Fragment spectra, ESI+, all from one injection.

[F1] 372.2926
strong (>30%): 372.2937 [C21H42NO2S+ (precursor)] 268.2990 [C18H38N+]
medium (5-30%): 355.2669 [C21H39O2S+] 326.2856 95.0853 [C7H11+] 90.9765 90.0208 87.0259 [C4H7S+] 83.0860 [C6H11+] 81.0703 [C6H9+] 71.0855 [C5H11+] 69.0702 [C5H9+] 58.9137
-> Likely formula C21H41NO2S ([M+H]+, ion C21H42NO2S+). Retention 8.1 min.
Candidates for C21H41NO2S [M+H]+, with the chance of each: CCCCCCCCCCCCCCCCCC1NC(C(=O)O)CS1 (in silico): 18% | 2-(octadec-9-enylamino)-3-sulfanylpropanoic acid, CCCCCCCCC=CCCCCCCCCNC(CS)C(=O)O: 5% | none of these: 77%

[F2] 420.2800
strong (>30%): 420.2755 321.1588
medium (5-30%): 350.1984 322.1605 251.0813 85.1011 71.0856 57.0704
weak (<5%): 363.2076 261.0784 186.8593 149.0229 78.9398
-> Low-mass fragments fit 85.1011 C6H13+, 71.0856 C5H11+, 57.0704 C4H9+. Retention 9.4 min.

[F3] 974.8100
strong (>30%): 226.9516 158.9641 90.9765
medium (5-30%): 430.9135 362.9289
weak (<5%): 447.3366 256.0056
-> Likely salt cluster ion: C14H10O24F6Na13+. Retention 11.8 min.

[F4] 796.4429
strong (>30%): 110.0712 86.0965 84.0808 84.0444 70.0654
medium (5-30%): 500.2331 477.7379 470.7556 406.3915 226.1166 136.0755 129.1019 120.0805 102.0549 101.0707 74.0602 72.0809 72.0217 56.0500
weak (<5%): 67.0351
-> Low-mass fragments fit 136.0755 C8H10NO+, 129.1019 C6H13N2O+, 120.0805 C8H10N+, 110.0712 C5H8N3+, 102.0549 C4H8NO2+, 101.0707 C4H9N2O+, 86.0965 C5H12N+, 84.0808 C5H10N+, 84.0444 C4H6NO+, 74.0602 C3H8NO+, 72.0809 C4H10N+, 70.0654 C4H8N+, 56.0500 C3H6N+. Possible markers: 136.0755 (tyrosine immonium), 120.0805 (phenylalanine immonium), 110.0712 (histidine immonium). Retention 12.0 min.

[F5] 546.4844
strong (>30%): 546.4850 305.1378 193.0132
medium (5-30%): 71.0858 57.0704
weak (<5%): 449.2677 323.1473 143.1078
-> Low-mass fragments fit 71.0858 C5H11+, 57.0704 C4H9+. Retention 10.2 min.

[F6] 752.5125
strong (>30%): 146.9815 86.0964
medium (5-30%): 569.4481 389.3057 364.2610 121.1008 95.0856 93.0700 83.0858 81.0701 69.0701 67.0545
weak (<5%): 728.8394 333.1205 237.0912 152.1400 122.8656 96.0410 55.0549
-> Low-mass fragments fit 121.1008 C9H13+, 95.0856 C7H11+, 93.0700 C7H9+, 86.0964 C5H12N+, 83.0858 C6H11+, 81.0701 C6H9+, 69.0701 C5H9+, 67.0545 C5H7+. Possible markers: 86.0964 (leucine or isoleucine immonium). Retention 8.9 min.

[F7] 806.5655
strong (>30%): 184.0726 146.9815 [C2H5NaO4P+] 86.0964 [C5H12N+]
medium (5-30%): 623.4974 81.0699 [C6H9+] 69.0700 [C5H9+]
weak (<5%): 747.4855 525.9527 371.4362 296.3475 207.7831 109.1012 95.0853 83.0854 67.0543 [C5H7+]
-> Best ion formula, uncertain: C44H82NNaO8P+. Retention 8.3 min.

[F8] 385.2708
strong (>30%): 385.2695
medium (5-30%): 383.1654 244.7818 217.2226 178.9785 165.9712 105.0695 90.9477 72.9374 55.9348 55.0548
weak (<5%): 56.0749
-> Best ion formula, uncertain: C18H42O6P+. May be an in-source fragment. Retention 7.9 min.

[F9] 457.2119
strong (>30%): 246.1022 [C16H12N3+]
medium (5-30%): 457.2139 [C29H25N6+ (precursor)] 442.1840 441.1817 [C28H21N6+] 247.1091 [C16H13N3+•]
weak (<5%): 196.0868
-> [M+H]+ of C29H24N6; best candidate, uncertain: Sudan Black B, CC1(C)Nc2cccc3c(N=Nc4ccc(N=Nc5ccccc5)c5ccccc45)ccc(c23)N1. Retention 8.9 min.
Candidates for C29H24N6 [M+H]+, with the chance of each: Sudan Black B, CC1(C)Nc2cccc3c(N=Nc4ccc(N=Nc5ccccc5)c5ccccc45)ccc(c23)N1: 68% | CC1(C)Nc2cccc3ccc(N=Nc4ccc(N=Nc5ccccc5)c5ccccc45)c(c23)N1: 8% | none of these: 24%

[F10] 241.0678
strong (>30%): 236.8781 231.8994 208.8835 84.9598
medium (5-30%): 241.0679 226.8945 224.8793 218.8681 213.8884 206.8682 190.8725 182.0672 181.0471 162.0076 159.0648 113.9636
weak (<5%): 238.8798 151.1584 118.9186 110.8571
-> Ion formula C9H14NaO6+; adduct and structure open. Much of the strong signal is not assigned to this ion. Retention 12.0 min.

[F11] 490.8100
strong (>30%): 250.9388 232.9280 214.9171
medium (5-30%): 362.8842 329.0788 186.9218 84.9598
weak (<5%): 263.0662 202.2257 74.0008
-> Reads as inorganic or metal-containing ion. Retention 12.0 min.

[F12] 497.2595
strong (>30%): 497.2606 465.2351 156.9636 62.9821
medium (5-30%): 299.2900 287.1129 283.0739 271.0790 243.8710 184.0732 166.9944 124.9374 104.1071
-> Neutral losses: CH4O to 465.2351. Low-mass fragments fit 104.1071 C5H14NO+. Possible markers: 104.1071 (choline). Retention 8.2 min.

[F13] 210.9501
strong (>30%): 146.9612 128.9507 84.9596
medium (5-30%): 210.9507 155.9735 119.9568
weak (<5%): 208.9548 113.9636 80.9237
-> Reads as inorganic or metal-containing ion. Retention 12.0 min.

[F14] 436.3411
strong (>30%): 169.0263 149.0232 [C8H5O3+]
medium (5-30%): 398.8163 167.0338 [C8H7O4+] 112.9995 71.0857 [C5H11+] 57.0703 [C4H9+]
weak (<5%): 139.0070 85.0114
-> Likely formula C26H42O4 ([M+NH4]+, ion C26H46NO4+). A better scan would help confirm this. Retention 9.1 min.

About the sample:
Species: Mus musculus
MS platform: Q Exactive
Preparation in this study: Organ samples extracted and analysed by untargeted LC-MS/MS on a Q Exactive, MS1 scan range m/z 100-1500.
Sex: female
Material: spleen
Dataset: ABX 3D Mouse Plates 22-28
Repository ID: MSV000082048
